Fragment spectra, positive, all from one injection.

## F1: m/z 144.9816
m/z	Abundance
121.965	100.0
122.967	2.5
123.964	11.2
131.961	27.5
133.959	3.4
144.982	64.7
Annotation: Likely inorganic or metal-containing ion. It comes off at 6.3 min.

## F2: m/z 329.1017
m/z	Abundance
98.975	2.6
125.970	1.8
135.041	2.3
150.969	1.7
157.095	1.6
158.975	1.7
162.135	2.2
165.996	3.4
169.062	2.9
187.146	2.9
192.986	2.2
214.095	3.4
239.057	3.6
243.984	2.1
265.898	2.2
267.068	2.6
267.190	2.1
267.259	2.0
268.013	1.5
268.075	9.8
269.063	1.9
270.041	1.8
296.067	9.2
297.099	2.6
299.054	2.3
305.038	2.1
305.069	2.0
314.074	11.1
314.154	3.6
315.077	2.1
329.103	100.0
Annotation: Ion C18H17O6+, likely [M+H]+ of C18H16O6; structure open. It comes off at 6.1 min.

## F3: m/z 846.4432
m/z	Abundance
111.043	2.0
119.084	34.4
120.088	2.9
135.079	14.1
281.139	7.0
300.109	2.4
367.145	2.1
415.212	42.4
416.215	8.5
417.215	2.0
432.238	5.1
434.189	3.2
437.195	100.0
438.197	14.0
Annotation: Tentatively Dimethyldibenzylidene sorbitol, Cc1ccc(C2OC3COC(c4ccc(C)c(C)c4)OC3C(C(O)CO)O2)cc1C or a related isomer (C24H30O6, [2M+NH4]+). Another ion of the same compound would help confirm this. It comes off at 6.2 min.
Assigned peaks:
  119.084: C9H11+
  135.079: C9H11O+
  281.139: C15H21O5+
  415.212: C24H31O6+
  432.238: C24H34NO6+
  437.195: C26H29O6+

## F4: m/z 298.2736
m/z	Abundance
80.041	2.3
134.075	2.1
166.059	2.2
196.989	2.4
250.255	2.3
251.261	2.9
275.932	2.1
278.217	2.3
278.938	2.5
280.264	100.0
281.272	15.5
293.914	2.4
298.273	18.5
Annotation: Ion C18H36NO2+, likely [M+H]+ of C18H35NO2; structure open. It comes off at 6.3 min.
Assigned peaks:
  280.264: C18H34NO+ (loss of H2O)
  298.273: precursor

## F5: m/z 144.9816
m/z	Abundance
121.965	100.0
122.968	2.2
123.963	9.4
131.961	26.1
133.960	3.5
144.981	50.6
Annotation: Likely inorganic or metal-containing ion. It comes off at 6.2 min.

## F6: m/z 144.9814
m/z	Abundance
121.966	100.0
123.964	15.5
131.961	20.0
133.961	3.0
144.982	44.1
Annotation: Likely inorganic or metal-containing ion. It comes off at 6.1 min.

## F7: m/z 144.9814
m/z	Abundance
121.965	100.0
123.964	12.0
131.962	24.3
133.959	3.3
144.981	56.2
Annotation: Likely inorganic or metal-containing ion. It comes off at 6.1 min.

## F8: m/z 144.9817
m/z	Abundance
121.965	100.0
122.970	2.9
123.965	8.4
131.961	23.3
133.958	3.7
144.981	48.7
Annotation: Likely inorganic or metal-containing ion. It comes off at 6.3 min.

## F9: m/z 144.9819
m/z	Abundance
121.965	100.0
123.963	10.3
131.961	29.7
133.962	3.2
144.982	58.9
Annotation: Likely inorganic or metal-containing ion. It comes off at 6.2 min.

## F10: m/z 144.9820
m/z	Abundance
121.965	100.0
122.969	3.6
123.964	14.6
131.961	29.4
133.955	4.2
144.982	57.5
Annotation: Likely inorganic or metal-containing ion. It comes off at 6.1 min.

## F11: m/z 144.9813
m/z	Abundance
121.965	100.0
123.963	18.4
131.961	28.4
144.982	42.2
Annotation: Likely inorganic or metal-containing ion. It comes off at 6.3 min.

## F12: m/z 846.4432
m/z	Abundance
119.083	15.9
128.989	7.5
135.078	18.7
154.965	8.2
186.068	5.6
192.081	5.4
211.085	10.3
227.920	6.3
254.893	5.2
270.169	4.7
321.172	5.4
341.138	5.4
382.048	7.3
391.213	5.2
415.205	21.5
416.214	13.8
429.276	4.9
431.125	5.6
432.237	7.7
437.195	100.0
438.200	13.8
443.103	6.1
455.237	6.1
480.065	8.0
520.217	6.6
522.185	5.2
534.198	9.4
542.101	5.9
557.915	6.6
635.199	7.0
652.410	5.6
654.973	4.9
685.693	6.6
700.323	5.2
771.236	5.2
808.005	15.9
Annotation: Tentatively Dimethyldibenzylidene sorbitol, Cc1ccc(C2OC3COC(c4ccc(C)c(C)c4)OC3C(C(O)CO)O2)cc1C or a related isomer (C24H30O6, [2M+NH4]+). Another ion of the same compound would help confirm this. It comes off at 6.2 min.
Assigned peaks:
  192.081: C14H10N+
  270.169: C14H24NO4+
  341.138: C20H21O5+
  415.205: C31H27O+
  416.214: C16H34NO11+
  429.276: C30H37O2+
  431.125: C29H19O4+
  432.237: C24H34NO6+
  437.195: C26H29O6+
  455.237: C34H31O+
  520.217: C26H34NO10+
  534.198: C26H32NO11+
  652.410: C46H54NO2+

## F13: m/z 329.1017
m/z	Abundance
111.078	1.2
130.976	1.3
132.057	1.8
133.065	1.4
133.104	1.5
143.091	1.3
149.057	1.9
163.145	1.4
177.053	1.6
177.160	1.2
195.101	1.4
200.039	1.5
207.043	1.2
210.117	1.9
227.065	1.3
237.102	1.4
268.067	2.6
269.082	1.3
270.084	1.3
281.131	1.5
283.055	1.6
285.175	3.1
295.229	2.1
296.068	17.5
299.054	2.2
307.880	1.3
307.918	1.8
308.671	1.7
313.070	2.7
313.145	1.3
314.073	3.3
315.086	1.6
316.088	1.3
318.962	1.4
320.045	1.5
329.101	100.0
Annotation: Ion C18H17O6+, likely [M+H]+ of C18H16O6; structure open. It comes off at 6.1 min.
Structure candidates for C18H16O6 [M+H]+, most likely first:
  COc1cc(OC)c2c(=O)c(O)c(-c3ccccc3)oc2c1OC (0.09)
  3-hydroxy-6,7-dimethoxy-2-(3-methoxyphenyl)chromen-4-one, COc1cccc(-c2oc3cc(OC)c(OC)cc3c(=O)c2O)c1 (0.09)
  other (0.82)
Assigned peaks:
  133.065: C9H9O+
  177.053: C10H9O3+
  269.082: C16H13O4+ (loss of C2H4O2)
  299.054: C16H11O6+ (loss of C2H6)
  313.070: C17H13O6+ (loss of CH4)
  315.086: C17H15O6+ (loss of CH2)
  329.101: precursor

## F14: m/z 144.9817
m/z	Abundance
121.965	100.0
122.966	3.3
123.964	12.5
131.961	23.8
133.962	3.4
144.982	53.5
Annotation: Likely inorganic or metal-containing ion. It comes off at 6.2 min.

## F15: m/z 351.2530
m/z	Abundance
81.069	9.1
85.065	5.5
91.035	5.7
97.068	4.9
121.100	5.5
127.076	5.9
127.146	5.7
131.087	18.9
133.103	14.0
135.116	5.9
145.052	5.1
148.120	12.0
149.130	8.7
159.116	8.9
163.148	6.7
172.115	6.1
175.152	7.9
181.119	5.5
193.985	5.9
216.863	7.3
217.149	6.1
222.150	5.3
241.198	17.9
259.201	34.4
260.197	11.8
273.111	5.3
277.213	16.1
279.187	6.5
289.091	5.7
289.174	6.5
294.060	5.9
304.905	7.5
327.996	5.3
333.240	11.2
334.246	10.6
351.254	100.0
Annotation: Ion C21H35O4+, likely [M+H]+ of C21H34O4; structure open. It comes off at 6.2 min.

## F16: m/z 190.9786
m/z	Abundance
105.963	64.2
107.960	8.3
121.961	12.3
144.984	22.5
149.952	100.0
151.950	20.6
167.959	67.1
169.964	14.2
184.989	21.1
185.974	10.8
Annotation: Likely inorganic or metal-containing ion. It comes off at 6.2 min.

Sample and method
Species: Citrus sinensis
Mass spectrometer: maXis 4G
Preparation in this study: Leaf tissue extracted with ethanol; LC-MS on a maXis 4G QTOF, plate-based runs with ethanol blanks and pooled QC injections.
Sample: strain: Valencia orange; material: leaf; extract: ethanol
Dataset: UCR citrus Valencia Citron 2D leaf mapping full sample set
